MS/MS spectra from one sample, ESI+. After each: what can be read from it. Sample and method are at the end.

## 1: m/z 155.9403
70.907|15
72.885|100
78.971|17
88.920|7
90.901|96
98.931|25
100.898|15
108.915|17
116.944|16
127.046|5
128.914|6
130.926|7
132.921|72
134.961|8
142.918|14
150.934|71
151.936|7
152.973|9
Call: Likely inorganic or metal-containing ion. Elutes at 0.1 min.

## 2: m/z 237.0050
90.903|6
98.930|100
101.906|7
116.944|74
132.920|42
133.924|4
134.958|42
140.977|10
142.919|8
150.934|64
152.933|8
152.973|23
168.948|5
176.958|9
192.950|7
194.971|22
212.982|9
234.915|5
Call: Likely inorganic or metal-containing ion. Elutes at 0.2 min.

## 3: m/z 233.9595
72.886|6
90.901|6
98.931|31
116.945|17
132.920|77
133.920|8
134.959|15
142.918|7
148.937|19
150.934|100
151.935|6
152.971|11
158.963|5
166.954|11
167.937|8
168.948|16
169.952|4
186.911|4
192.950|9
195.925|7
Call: Likely inorganic or metal-containing ion. Elutes at 0.6 min.

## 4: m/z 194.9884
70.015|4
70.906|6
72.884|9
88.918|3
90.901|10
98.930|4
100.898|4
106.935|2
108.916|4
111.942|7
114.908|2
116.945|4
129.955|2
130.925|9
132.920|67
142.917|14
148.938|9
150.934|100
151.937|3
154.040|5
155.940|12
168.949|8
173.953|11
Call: Likely inorganic or metal-containing ion. Elutes at 0.0 min.

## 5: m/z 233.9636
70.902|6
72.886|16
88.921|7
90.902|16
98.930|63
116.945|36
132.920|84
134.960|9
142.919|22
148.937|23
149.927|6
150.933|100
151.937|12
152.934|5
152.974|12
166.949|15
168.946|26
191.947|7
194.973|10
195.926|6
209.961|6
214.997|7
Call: Likely inorganic or metal-containing ion. Elutes at 0.6 min.

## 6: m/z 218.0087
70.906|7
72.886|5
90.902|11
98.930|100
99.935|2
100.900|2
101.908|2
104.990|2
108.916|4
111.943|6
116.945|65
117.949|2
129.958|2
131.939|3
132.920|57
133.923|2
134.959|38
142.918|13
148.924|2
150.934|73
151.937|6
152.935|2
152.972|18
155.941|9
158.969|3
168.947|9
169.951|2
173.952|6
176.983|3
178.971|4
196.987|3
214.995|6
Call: Likely inorganic or metal-containing ion. Elutes at 0.2 min.

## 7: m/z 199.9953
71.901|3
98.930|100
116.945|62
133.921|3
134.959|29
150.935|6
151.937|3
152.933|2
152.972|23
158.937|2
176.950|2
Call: Likely inorganic or metal-containing ion. Elutes at 0.5 min.

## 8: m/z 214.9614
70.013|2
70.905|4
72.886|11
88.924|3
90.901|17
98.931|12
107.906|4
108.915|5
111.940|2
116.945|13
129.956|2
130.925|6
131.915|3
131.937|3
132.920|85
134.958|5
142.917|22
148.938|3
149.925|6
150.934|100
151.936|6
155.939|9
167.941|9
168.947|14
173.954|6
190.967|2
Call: Likely inorganic or metal-containing ion. Elutes at 0.5 min.

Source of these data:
MS platform: impact HD
Study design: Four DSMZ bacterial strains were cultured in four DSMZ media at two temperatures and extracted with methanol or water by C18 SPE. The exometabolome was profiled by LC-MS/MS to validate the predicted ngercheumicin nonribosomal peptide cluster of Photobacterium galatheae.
Sample metadata: run type: blank
Title: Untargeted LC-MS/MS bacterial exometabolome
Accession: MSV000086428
